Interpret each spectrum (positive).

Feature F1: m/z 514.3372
strong (>30%): 454.2925 [C25H42O7+•] 355.2632 [C24H35O2+]
medium (5-30%): 455.2958 443.2792 [C27H39O5+ (loss of H9NO3)] 356.2667 337.2526 [C24H33O+] 245.1541 [C16H21O2+]
weak (<5%): 373.2738 [C24H37O3+]
Interpretation: Best ion formula, uncertain: C27H48NO8+. Retention time: 722 s.

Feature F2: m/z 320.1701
strong (>30%): 115.0758 [C6H11O2+]
medium (5-30%): 143.0706 117.0550 [C5H9O3+] 116.0791 105.0704 [C8H9+] 101.0605 [C5H9O2+] 73.0658 [C4H9O+]
weak (<5%): 71.0865 [C5H11+]
Interpretation: Best ion formula, uncertain: C14H26NO7+. This spectrum alone may not be enough to confirm it. Retention time: 726 s.

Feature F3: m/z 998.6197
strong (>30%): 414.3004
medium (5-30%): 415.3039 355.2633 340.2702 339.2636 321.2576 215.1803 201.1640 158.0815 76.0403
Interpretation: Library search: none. No formula scored well. By mass alone: 158.0815 C7H12NO3+. Retention time: 732 s.

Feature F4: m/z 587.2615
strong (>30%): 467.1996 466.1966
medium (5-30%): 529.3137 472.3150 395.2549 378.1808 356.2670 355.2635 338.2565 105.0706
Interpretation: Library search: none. No formula scored well. By mass alone: 105.0706 C8H9+. Retention time: 735 s.

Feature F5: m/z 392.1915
strong (>30%): 376.2594 149.0235 [C8H5O3+]
medium (5-30%): 377.2624 150.0269 143.0706 115.0758 [C6H11O2+] 101.0604 [C5H9O2+] 73.0658 [C4H9O+] 71.0866 [C5H11+] 57.0710 [C4H9+]
Interpretation: Likely formula C17H26O9 ([M+NH4]+, ion C17H30NO9+). Retention time: 739 s.

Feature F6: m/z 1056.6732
strong (>30%): 414.3004 [C26H40NO3+]
medium (5-30%): 415.3036 339.2684 [C24H35O+] 321.2578 [C24H33+]
weak (<5%): 340.2719
Interpretation: Likely formula C29H45NO7 ([2M+NH4]+, ion C58H94N3O14+). Another ion of the same compound would help confirm this. Retention time: 742 s.

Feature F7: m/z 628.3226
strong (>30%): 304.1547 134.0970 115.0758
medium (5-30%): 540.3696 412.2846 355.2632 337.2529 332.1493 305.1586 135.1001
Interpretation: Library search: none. Ranked ion formulas (unconfirmed): C33H46N3O9+ 0.14. By mass alone: 134.0970 C9H12N+, 115.0758 C6H11O2+. Retention time: 744 s.

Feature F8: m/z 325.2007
strong (>30%): 123.1173 [C9H15+] 121.1017 [C9H13+] 109.1017 [C8H13+] 105.0705 [C8H9+] 95.0863 [C7H11+]
medium (5-30%): 181.1224 [C11H17O2+] 163.1118 [C11H15O+] 127.0758 [C7H11O2+] 107.0498 [C7H7O+] 81.0708 [C6H9+]
Interpretation: Likely formula C18H28O5 ([M+H]+, ion C18H29O5+). Retention time: 745 s.
Candidates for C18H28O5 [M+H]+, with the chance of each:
  Hymeglusin, CC(=CC(=O)O)C=C(C)CC(C)CCCCC1OC(=O)C1CO: 0.10
  other: 0.90

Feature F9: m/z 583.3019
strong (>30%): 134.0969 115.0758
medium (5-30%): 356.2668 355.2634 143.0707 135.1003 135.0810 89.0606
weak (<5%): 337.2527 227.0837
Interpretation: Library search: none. No formula scored well. By mass alone: 135.0810 C9H11O+, 134.0969 C9H12N+, 115.0758 C6H11O2+, 89.0606 C4H9O2+. Retention time: 746 s.

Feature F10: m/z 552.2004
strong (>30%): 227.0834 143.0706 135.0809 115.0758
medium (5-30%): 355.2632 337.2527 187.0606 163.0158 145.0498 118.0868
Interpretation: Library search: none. No formula scored well. By mass alone: 135.0809 C9H11O+, 118.0868 C5H12NO2+, 115.0758 C6H11O2+. Retention time: 751 s.

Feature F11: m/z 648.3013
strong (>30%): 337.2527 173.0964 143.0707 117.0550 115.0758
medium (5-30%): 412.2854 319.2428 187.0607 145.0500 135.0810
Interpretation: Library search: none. Ranked ion formulas (unconfirmed): C28H51NNaO12S+ 0.31. By mass alone: 135.0810 C9H11O+, 117.0550 C5H9O3+, 115.0758 C6H11O2+. Retention time: 757 s.

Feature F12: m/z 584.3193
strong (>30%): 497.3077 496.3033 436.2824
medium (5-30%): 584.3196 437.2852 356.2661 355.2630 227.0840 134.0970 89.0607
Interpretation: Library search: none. No formula scored well. By mass alone: 134.0970 C9H12N+, 89.0607 C4H9O2+. Retention time: 758 s.

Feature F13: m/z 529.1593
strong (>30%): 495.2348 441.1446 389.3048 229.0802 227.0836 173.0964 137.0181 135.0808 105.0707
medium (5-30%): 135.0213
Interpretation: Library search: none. No formula scored well. By mass alone: 135.0808 C9H11O+, 105.0707 C8H9+. Retention time: 759 s.

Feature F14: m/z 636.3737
strong (>30%): 412.2844 [C26H38NO3+] 355.2627 337.2526 [C24H33O+] 319.2426 [C24H31+] 227.1432 [C16H19O+]
medium (5-30%): 413.2884 338.2556 209.1335 [C16H17+] 143.0705 76.0402 [C2H6NO2+]
Interpretation: Best ion formula, uncertain: C34H54NO10+. Retention time: 763 s.

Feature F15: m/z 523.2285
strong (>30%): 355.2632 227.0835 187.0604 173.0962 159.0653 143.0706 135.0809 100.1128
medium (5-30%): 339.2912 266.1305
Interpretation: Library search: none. Ranked ion formulas (unconfirmed): C26H39N2O5S2+ 0.25. By mass alone: 135.0809 C9H11O+, 100.1128 C6H14N+. Retention time: 765 s.

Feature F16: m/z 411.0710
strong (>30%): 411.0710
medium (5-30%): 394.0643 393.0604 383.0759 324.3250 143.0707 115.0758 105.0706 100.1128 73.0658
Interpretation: Best ion formula, uncertain: C21H15O9+. Retention time: 769 s.

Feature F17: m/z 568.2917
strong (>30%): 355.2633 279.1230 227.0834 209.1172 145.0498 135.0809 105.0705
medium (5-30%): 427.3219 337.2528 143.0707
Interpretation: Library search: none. Ranked ion formulas (unconfirmed): C29H46NO8S+ 0.09. By mass alone: 135.0809 C9H11O+, 105.0705 C8H9+. Retention time: 773 s.

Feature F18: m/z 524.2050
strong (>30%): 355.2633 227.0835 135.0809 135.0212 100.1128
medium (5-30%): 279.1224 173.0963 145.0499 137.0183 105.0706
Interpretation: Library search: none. No formula scored well. By mass alone: 135.0809 C9H11O+, 105.0706 C8H9+, 100.1128 C6H14N+. Retention time: 774 s.

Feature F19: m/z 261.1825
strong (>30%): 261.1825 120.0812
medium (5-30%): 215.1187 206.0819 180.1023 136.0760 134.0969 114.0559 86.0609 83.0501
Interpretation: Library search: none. No formula scored well. By mass alone: 114.0559 C5H8NO2+, 86.0609 C4H8NO+, 83.0501 C5H7O+. Retention time: 775 s.

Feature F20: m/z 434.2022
strong (>30%): 143.0707 71.0866 [C5H11+]
medium (5-30%): 144.0740 135.0809 [C9H11O+] 115.0758 [C6H11O2+] 101.0605 [C5H9O2+] 98.9851 90.0923 89.0606 [C4H9O2+] 73.0658 [C4H9O+]
Interpretation: Best ion formula, uncertain: C19H32NO10+. Retention time: 779 s.

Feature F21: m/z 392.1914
strong (>30%): 376.2596 149.0236 [C8H5O3+] 143.0707
medium (5-30%): 377.2629 150.0270 117.0551 [C5H9O3+] 115.0758 [C6H11O2+] 73.0658 [C4H9O+] 71.0866 [C5H11+] 57.0711 [C4H9+]
Interpretation: Likely formula C17H26O9 ([M+NH4]+, ion C17H30NO9+). Retention time: 779 s.

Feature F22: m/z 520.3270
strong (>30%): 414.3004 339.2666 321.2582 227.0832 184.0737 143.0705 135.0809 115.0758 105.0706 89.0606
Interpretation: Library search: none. No formula scored well. By mass alone: 135.0809 C9H11O+, 115.0758 C6H11O2+, 105.0706 C8H9+, 89.0606 C4H9O2+. Retention time: 782 s.

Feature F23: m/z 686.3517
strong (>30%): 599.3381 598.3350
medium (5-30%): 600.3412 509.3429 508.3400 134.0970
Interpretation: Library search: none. Ranked ion formulas (unconfirmed): C32H57NNaO11S+ 0.20. By mass alone: 134.0970 C9H12N+. Retention time: 785 s.

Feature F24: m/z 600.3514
strong (>30%): 513.3373 512.3351 [C29H47NNaO5+ (loss of C3H4O3)]
medium (5-30%): 514.3396 454.2913 412.2854 395.2559 [C24H36NaO3+] 337.2538 [C24H33O+] 319.2424 [C24H31+] 135.0809 [C9H11O+] 105.0706 [C8H9+]
Interpretation: Likely formula C32H51NO8 ([M+Na]+, ion C32H51NNaO8+). Class: Steroids and steroid derivatives. Another ion of the same compound would help confirm this. Retention time: 786 s.

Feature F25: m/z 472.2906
strong (>30%): 205.1953 [C15H25+] 149.1326 [C11H17+] 135.1172 [C10H15+] 123.1176 [C9H15+] 121.1017 [C9H13+] 109.1017 [C8H13+] 107.0862 [C8H11+] 100.1130 [C6H14N+] 95.0864 [C7H11+] 81.0708 [C6H9+]
Interpretation: Best ion formula, uncertain: C24H42NO8+. Retention time: 789 s.

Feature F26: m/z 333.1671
strong (>30%): 273.1461 [C15H22NaO3+ (loss of C2H4O2)] 245.1877 [C15H26NaO+ (loss of C2O4)] 143.0706 129.0914 [C7H13O2+] 129.0550 [C6H9O3+] 115.0758 [C6H11O2+] 111.0058 [C3H4NaO3+] 105.0553 [C4H9O3+] 101.0604 [C5H9O2+] 97.1019 [C7H13+]
Interpretation: Likely formula C17H26O5 ([M+Na]+, ion C17H26NaO5+). Retention time: 789 s.
Candidates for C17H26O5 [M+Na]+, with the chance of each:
  Botrydial, CC(=O)OC1CC(C)C(C=O)C2(O)C1C(C)(C)CC2(C)C=O: 0.46
  other: 0.54

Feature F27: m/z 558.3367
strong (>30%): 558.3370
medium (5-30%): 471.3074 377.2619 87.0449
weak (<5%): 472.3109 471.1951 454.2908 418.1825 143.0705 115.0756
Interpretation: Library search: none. No formula scored well. By mass alone: 115.0756 C6H11O2+, 87.0449 C4H7O2+. Retention time: 790 s.

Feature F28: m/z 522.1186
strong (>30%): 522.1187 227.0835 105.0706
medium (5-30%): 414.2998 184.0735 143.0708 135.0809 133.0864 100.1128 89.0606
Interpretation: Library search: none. No formula scored well. By mass alone: 135.0809 C9H11O+, 133.0864 C6H13O3+, 105.0706 C8H9+, 100.1128 C6H14N+, 89.0606 C4H9O2+. Retention time: 796 s.

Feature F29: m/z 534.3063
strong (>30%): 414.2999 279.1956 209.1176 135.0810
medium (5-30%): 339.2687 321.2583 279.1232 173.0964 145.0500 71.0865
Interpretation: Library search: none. Ranked ion formulas (unconfirmed): C29H44NO8+ 0.65. If C29H44NO8+: main product ions: 339.2687 C24H35O+, 321.2583 C24H33+, 279.1956 C17H27O3+, 279.1232 C15H19O5+, 209.1176 C12H17O3+, 173.0964 C12H13O+, 145.0500 C6H9O4+, 135.0810 C9H11O+, 71.0865 C5H11+. Retention time: 798 s.

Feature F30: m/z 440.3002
strong (>30%): 143.0706 100.1129 [C6H14N+]
medium (5-30%): 147.0807 [C10H11O+] 113.0601 [C6H9O2+] 105.0705 [C8H9+] 101.1161 83.0864 [C6H11+]
weak (<5%): 87.0449 [C4H7O2+] 73.0658 [C4H9O+]
Interpretation: Best ion formula, uncertain: C24H42NO6+. Retention time: 804 s.

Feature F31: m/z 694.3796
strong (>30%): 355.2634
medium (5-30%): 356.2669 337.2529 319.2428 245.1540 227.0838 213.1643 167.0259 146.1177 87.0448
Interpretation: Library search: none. No formula scored well. By mass alone: 87.0448 C4H7O2+. Retention time: 805 s.

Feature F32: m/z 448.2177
strong (>30%): 143.0707 131.0343 [C5H7O4+] 85.0293 [C4H5O2+] 71.0866 [C5H11+]
medium (5-30%): 355.2637 115.0758 [C6H11O2+] 103.0398 [C4H7O3+] 101.0606 [C5H9O2+] 74.0975 73.0658 [C4H9O+]
Interpretation: Best ion formula, uncertain: C20H34NO10+. Retention time: 805 s.

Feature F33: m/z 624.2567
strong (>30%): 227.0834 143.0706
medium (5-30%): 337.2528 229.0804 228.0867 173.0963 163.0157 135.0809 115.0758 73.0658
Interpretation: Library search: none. Ranked ion formulas (unconfirmed): C30H43NO11P+ 0.13. By mass alone: 135.0809 C9H11O+, 115.0758 C6H11O2+. Retention time: 808 s.

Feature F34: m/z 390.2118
strong (>30%): 149.0235 [C8H5O3+]
medium (5-30%): 167.0339 [C8H7O4+] 143.0706 115.0758 [C6H11O2+] 97.1019 [C7H13+] 71.0865 [C5H11+] 57.0710 [C4H9+]
weak (<5%): 101.0603 [C5H9O2+] 89.0605 [C4H9O2+]
Interpretation: Likely formula C18H28O8 ([M+NH4]+, ion C18H32NO8+). Retention time: 810 s.

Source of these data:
Sample origin: Fusarium fujikuroi
Instrument: Q Exactive
Study design: Fusarium fujikuroi was grown in high- or low-nitrogen ICI medium, with or without conditioned medium from Ralstonia solanacearum GMI1000 or its ralsolamycin-deficient ΔrmyA mutant. The study asks how the bacterial lipopeptide ralsolamycin changes fungal secondary metabolite production.
Material: culture extract
Medium: high-nitrogen ICI medium (60 mM NH4NO3)
Treatment: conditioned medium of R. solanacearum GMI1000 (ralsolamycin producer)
Study: Fusarium
MassIVE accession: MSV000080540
